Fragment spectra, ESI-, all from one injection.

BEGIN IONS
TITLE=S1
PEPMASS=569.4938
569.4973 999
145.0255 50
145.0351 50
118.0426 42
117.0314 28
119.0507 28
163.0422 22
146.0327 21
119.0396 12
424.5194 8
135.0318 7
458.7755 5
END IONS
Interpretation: Composition C38H65O3-; not identified further. This scan alone may not settle the call. RT 6.7 min. Energy setting: 20.

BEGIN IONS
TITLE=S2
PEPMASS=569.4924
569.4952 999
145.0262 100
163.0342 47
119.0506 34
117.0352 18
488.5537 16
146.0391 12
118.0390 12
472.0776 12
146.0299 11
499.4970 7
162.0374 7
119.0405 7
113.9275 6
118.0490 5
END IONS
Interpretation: Composition C38H65O3-; not identified further. This scan alone may not settle the call. RT 6.7 min. Energy setting: 20.

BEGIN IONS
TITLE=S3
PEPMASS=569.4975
145.0277 999 C9H5O2-
119.0501 410 C8H7O-
118.0431 391
163.0390 319 C9H7O3-
378.7855 126
412.2062 109
500.4782 82
471.4673 77
105.8632 64
146.0396 62
120.0525 54
119.0881 52 C9H11-
164.0448 49
555.4792 49 C37H63O3- (CH2 lost)
156.0688 44
418.5131 44
END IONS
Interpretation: Likely formula C38H66O3 ([M-H]-, ion C38H65O3-). Likely class: Cinnamic acids and derivatives. This scan alone may not settle the call. RT 6.7 min. Energy setting: 20.
Ranked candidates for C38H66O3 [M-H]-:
  CCCCCCCCCCCCCCCCCCCCCCCCCCCCCOC(=O)C=Cc1ccc(O)cc1 (in silico): 13%
  other: 87%

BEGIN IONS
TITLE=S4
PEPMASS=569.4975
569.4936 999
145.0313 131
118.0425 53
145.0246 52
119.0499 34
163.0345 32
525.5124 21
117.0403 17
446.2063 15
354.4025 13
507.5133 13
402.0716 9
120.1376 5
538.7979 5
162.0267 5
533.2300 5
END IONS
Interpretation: Composition C38H65O3-; not identified further. This scan alone may not settle the call. RT 6.7 min. Energy setting: 20.

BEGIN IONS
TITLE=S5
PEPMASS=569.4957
569.4979 999 precursor
145.0282 153 C9H5O2-
118.0407 98
145.0364 88
163.0377 32
120.0530 22
555.1619 19
119.0458 18
146.0295 16
117.0312 15
115.9499 12
163.0269 12
287.1653 11 C18H23O3-
148.0861 8
109.0472 8
404.6703 8
119.0373 8
567.0800 8
481.5876 7
146.0399 6
END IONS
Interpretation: Likely formula C38H66O3 ([M-H]-, ion C38H65O3-). This scan alone may not settle the call. RT 6.7 min. Energy setting: 20.
Ranked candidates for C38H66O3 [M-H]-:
  CCCCCCCCCCCCCCCCCCCCCCCCCCCCCOC(=O)C=Cc1ccc(O)cc1 (in silico): 13%
  other: 87%

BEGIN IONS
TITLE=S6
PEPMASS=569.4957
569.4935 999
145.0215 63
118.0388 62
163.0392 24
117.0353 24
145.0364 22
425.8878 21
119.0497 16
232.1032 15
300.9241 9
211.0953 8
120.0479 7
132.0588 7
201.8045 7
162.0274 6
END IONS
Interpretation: Composition C38H65O3-; not identified further. This scan alone may not settle the call. RT 6.7 min. Energy setting: 20.

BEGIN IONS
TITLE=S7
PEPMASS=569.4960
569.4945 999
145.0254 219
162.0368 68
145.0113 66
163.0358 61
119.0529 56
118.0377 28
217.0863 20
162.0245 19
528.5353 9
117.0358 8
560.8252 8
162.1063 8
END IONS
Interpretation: Composition C38H65O3-; not identified further. This scan alone may not settle the call. RT 6.7 min. Energy setting: 20.

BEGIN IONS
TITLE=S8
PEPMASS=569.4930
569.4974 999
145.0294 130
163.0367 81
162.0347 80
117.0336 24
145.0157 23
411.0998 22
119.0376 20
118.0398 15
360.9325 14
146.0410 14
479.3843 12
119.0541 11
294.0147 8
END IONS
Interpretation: Composition C38H65O3-; not identified further. This scan alone may not settle the call. RT 6.7 min. Energy setting: 20.

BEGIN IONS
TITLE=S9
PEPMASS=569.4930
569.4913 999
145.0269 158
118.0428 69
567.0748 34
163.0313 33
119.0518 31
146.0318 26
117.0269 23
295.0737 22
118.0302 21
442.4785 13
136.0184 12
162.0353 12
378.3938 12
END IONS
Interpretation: Composition C38H65O3-; not identified further. This scan alone may not settle the call. RT 6.7 min. Energy setting: 20.

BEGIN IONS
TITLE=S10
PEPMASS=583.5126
583.5089 999 precursor
145.0287 117 C9H5O2-
117.0346 68 C8H5O-
119.0487 32 C8H7O-
118.0433 27
162.0317 20
163.0370 19
567.4440 13
374.2675 11
373.9538 10
287.3395 9
580.9289 8
161.9878 7
105.0261 7
306.0976 6
184.0036 6
119.0368 6
146.0303 6
244.2618 5
326.0493 5
581.7883 5
END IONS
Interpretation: Likely formula C39H68O3 ([M-H]-, ion C39H67O3-). Likely class: Cinnamic acids and derivatives. This scan alone may not settle the call. RT 6.9 min. Energy setting: 20.
Ranked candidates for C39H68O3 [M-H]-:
  triacontyl 3-(4-hydroxyphenyl)prop-2-enoate, CCCCCCCCCCCCCCCCCCCCCCCCCCCCCCOC(=O)C=Cc1ccc(O)cc1: 42%
  other: 58%

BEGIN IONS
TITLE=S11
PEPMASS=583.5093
583.5103 999 precursor
145.0296 165 C9H5O2-
118.0401 47
163.0441 22
119.0506 14 C8H7O-
117.0341 11 C8H5O-
162.0355 8
146.0332 8
162.0256 8
119.0405 6
164.0490 6
END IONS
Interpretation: Likely formula C39H68O3 ([M-H]-, ion C39H67O3-). This scan alone may not settle the call. RT 6.9 min. Energy setting: 20.
Ranked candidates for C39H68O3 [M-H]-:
  triacontyl 3-(4-hydroxyphenyl)prop-2-enoate, CCCCCCCCCCCCCCCCCCCCCCCCCCCCCCOC(=O)C=Cc1ccc(O)cc1: 42%
  other: 58%

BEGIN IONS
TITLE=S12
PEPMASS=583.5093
583.5093 999 precursor
145.0310 142 C9H5O2-
119.0499 52 C8H7O-
163.0408 35 C9H7O3-
118.0412 34
146.0332 9
145.9808 8
162.0289 8
END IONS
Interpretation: [M-H]- of C39H68O3; probably triacontyl 3-(4-hydroxyphenyl)prop-2-enoate, CCCCCCCCCCCCCCCCCCCCCCCCCCCCCCOC(=O)C=Cc1ccc(O)cc1 or a near isomer. Likely class: Cinnamic acids and derivatives. RT 6.9 min. Energy setting: 20.
Ranked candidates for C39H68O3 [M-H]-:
  triacontyl 3-(4-hydroxyphenyl)prop-2-enoate, CCCCCCCCCCCCCCCCCCCCCCCCCCCCCCOC(=O)C=Cc1ccc(O)cc1: 72%
  other: 28%

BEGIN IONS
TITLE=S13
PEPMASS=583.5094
583.5111 999 precursor
145.0295 149 C9H5O2-
118.0463 28
119.0499 25 C8H7O-
118.0358 21
163.0405 15 C9H7O3-
146.0346 15
117.0338 13 C8H5O-
574.0353 9
END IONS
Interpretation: [M-H]- of C39H68O3; probably triacontyl 3-(4-hydroxyphenyl)prop-2-enoate, CCCCCCCCCCCCCCCCCCCCCCCCCCCCCCOC(=O)C=Cc1ccc(O)cc1 or a near isomer. Likely class: Cinnamic acids and derivatives. RT 6.9 min. Energy setting: 20.
Ranked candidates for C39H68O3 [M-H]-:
  triacontyl 3-(4-hydroxyphenyl)prop-2-enoate, CCCCCCCCCCCCCCCCCCCCCCCCCCCCCCOC(=O)C=Cc1ccc(O)cc1: 71%
  other: 29%

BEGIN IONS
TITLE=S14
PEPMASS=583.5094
583.5107 999 precursor
145.0278 124 C9H5O2-
163.0400 35 C9H7O3-
118.0426 35
119.0494 18 C8H7O-
146.0335 15
117.0320 11
162.0318 8
118.0305 5
END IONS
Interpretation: [M-H]- of C39H68O3; probably triacontyl 3-(4-hydroxyphenyl)prop-2-enoate, CCCCCCCCCCCCCCCCCCCCCCCCCCCCCCOC(=O)C=Cc1ccc(O)cc1 or a near isomer. Likely class: Cinnamic acids and derivatives. RT 6.9 min. Energy setting: 20.
Ranked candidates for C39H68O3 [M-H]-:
  triacontyl 3-(4-hydroxyphenyl)prop-2-enoate, CCCCCCCCCCCCCCCCCCCCCCCCCCCCCCOC(=O)C=Cc1ccc(O)cc1: 72%
  other: 28%

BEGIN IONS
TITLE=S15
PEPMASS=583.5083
583.5084 999 precursor
145.0293 130 C9H5O2-
118.0428 48
163.0391 44 C9H7O3-
119.0492 29 C8H7O-
117.0337 14 C8H5O-
146.0334 8
162.0356 6
END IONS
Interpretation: [M-H]- of C39H68O3; probably triacontyl 3-(4-hydroxyphenyl)prop-2-enoate, CCCCCCCCCCCCCCCCCCCCCCCCCCCCCCOC(=O)C=Cc1ccc(O)cc1 or a near isomer. RT 6.9 min. Energy setting: 20.
Ranked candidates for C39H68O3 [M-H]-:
  triacontyl 3-(4-hydroxyphenyl)prop-2-enoate, CCCCCCCCCCCCCCCCCCCCCCCCCCCCCCOC(=O)C=Cc1ccc(O)cc1: 72%
  other: 28%

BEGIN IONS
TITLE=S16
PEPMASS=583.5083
583.5091 999 precursor
145.0287 129 C9H5O2-
118.0413 51
163.0388 32 C9H7O3-
119.0490 26 C8H7O-
146.0316 11
117.0334 10 C8H5O-
162.0312 10
END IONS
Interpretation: [M-H]- of C39H68O3; probably triacontyl 3-(4-hydroxyphenyl)prop-2-enoate, CCCCCCCCCCCCCCCCCCCCCCCCCCCCCCOC(=O)C=Cc1ccc(O)cc1 or a near isomer. Likely class: Cinnamic acids and derivatives. RT 6.9 min. Energy setting: 20.
Ranked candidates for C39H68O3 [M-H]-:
  triacontyl 3-(4-hydroxyphenyl)prop-2-enoate, CCCCCCCCCCCCCCCCCCCCCCCCCCCCCCOC(=O)C=Cc1ccc(O)cc1: 72%
  other: 28%

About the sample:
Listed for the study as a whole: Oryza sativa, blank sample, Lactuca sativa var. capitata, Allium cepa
Instrument: Waters Xevo G2 Q-Tof
Sample: tissue: leaf, stem; organism: Lindera praecox
Data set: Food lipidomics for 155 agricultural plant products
